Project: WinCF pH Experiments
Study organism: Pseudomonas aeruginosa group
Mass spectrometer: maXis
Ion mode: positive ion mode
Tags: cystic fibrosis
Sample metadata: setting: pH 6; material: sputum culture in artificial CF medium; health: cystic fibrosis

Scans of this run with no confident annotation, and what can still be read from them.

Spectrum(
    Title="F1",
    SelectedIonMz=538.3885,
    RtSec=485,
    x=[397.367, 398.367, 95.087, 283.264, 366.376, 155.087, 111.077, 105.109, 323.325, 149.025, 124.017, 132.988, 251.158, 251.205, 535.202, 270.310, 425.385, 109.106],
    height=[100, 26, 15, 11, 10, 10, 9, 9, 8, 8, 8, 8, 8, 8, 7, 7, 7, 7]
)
Ion formula probably C27H57NO7P+. Class: Glycerophospholipids.
Fragment ions: 283.264: C18H35O2+ | 397.367: C25H49O3+

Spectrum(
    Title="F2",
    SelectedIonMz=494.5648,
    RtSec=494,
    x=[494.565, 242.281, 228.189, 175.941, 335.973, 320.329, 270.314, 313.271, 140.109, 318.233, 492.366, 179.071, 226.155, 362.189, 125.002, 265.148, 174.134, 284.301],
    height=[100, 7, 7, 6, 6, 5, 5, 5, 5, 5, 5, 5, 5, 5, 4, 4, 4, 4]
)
Ion formula probably C34H72N+.

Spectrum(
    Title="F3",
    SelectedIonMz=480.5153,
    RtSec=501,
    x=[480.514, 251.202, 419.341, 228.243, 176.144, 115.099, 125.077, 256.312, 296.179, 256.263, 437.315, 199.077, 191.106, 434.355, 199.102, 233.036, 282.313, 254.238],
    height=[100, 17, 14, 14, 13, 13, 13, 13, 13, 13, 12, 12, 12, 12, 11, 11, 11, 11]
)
Ion formula probably C32H66NO+. This scan alone may not settle the call.

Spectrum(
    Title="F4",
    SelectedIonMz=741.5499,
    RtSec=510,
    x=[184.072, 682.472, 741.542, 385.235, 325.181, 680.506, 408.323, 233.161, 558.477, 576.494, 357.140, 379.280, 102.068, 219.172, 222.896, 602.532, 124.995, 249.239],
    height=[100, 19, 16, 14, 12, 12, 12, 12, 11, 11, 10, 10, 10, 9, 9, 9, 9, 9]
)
A weak lead: SM 36:4;O3, C41H77N2O7P, [M+H]+. This scan alone may not settle the call.
Fragment ions: 184.072: C5H15NO4P+ | 408.323: C21H47NO4P+

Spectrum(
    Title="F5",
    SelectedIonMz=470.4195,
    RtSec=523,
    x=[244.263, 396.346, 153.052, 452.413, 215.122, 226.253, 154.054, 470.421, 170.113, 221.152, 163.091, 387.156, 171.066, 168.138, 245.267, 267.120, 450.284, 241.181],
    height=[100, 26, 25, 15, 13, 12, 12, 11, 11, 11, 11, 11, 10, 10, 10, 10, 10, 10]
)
Ion formula probably C28H56NO4+.
Fragment ions: 168.138: C10H18NO+ | 226.253: C15H32N+ | 241.181: C14H25O3+ | 244.263: C15H34NO+ | 396.346: C24H46NO3+ (C4H10O lost) | 470.421: C28H56NO4+ (precursor)

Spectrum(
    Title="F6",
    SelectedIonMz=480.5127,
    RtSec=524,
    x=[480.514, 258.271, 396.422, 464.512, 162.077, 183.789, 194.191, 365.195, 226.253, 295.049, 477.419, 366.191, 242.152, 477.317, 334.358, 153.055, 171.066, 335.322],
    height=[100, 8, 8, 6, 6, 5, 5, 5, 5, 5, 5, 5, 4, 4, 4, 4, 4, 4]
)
Ion formula probably C32H66NO+. This scan alone may not settle the call.

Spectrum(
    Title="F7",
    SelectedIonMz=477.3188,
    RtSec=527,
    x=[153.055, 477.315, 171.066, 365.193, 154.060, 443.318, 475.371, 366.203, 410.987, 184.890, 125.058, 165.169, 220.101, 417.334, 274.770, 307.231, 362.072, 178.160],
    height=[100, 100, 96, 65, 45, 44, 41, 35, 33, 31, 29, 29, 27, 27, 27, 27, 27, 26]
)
By mass alone: 153.055 C8H9O3+.

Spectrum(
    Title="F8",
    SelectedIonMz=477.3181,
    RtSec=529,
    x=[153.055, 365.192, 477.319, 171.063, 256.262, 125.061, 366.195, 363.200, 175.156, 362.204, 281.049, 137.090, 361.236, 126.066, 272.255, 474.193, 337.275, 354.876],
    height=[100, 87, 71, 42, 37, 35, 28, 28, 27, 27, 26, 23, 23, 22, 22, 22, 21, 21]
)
Ion formula probably C28H45O6+. This scan alone may not settle the call. Some main peaks are unassigned, so the spectrum may be mixed.

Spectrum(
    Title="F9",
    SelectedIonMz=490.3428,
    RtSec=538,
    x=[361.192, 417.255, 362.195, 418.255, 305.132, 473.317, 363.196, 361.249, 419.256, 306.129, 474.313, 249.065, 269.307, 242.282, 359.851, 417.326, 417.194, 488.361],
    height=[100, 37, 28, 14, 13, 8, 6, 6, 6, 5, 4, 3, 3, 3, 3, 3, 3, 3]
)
Ion formula probably C29H49NO3P+.
Fragment ions: 305.132: C17H22O3P+ | 361.192: C21H30O3P+ | 417.255: C25H38O3P+ (C4H11N lost) | 473.317: C29H46O3P+ (NH3 lost) | 474.313: C28H45NO3P+ (CH4 lost)
Ranked candidates for C29H45O3P [M+NH4]+: 0.24 CC(C)(C)c1ccc(OP(C)(=O)Oc2ccc(C(C)(C)C)cc2C(C)(C)C)c(C(C)(C)C)c1 | 0.07 bis(2,4-ditert-butylphenyl) methyl phosphite, COP(Oc1ccc(C(C)(C)C)cc1C(C)(C)C)Oc1ccc(C(C)(C)C)cc1C(C)(C)C | 0.69 not listed

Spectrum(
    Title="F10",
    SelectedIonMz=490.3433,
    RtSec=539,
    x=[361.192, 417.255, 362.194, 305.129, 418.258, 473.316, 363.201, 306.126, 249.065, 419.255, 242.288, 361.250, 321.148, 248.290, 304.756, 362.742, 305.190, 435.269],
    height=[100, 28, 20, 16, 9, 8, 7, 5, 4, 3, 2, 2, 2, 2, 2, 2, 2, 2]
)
Ion formula probably C29H49NO3P+.
Fragment ions: 305.129: C17H22O3P+ | 306.126: C16H21NO3P+ | 361.192: C21H30O3P+ | 417.255: C25H38O3P+ (C4H11N lost) | 473.316: C29H46O3P+ (NH3 lost)
Ranked candidates for C29H45O3P [M+NH4]+: 0.24 CC(C)(C)c1ccc(OP(C)(=O)Oc2ccc(C(C)(C)C)cc2C(C)(C)C)c(C(C)(C)C)c1 | 0.07 bis(2,4-ditert-butylphenyl) methyl phosphite, COP(Oc1ccc(C(C)(C)C)cc1C(C)(C)C)Oc1ccc(C(C)(C)C)cc1C(C)(C)C | 0.69 not listed

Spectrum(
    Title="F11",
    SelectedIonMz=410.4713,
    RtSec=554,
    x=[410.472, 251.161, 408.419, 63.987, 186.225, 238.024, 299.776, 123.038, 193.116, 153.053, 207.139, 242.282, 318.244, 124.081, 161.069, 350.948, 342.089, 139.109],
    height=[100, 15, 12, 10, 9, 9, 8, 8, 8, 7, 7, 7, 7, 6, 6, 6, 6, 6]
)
Ion formula probably C28H60N+.

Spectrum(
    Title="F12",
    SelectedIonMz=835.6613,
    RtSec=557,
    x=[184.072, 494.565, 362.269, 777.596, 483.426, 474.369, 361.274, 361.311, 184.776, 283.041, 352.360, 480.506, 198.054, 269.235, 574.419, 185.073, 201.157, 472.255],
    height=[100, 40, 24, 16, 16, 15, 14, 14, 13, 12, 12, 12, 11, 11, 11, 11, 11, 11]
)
Ion formula probably C47H93N2NaO6P+. Another ion of the same compound would help confirm this.
Fragment ions: 198.054: C12H8NO2+ | 361.311: C24H41O2+ | 362.269: C22H36NO3+ | 483.426: C30H56N2NaO+ | 494.565: C34H72N+

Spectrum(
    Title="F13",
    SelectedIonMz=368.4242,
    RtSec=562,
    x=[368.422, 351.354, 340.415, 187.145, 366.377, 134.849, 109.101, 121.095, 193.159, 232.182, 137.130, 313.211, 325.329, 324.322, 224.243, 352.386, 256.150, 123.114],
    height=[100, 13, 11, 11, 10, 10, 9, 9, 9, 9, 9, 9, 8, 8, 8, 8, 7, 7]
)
Ion formula probably C25H54N+. This scan alone may not settle the call.

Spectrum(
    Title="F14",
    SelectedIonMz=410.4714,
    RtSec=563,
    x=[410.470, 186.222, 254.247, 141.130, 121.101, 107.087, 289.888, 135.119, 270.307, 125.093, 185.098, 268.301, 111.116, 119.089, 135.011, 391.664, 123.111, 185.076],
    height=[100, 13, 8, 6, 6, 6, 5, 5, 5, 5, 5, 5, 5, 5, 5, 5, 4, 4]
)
Ion formula probably C28H60N+.

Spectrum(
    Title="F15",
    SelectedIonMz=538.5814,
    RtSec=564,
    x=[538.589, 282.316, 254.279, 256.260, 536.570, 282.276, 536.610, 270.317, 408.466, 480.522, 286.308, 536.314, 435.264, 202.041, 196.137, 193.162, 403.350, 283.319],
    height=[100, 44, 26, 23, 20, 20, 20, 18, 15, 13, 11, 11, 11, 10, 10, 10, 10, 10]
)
Unassigned.
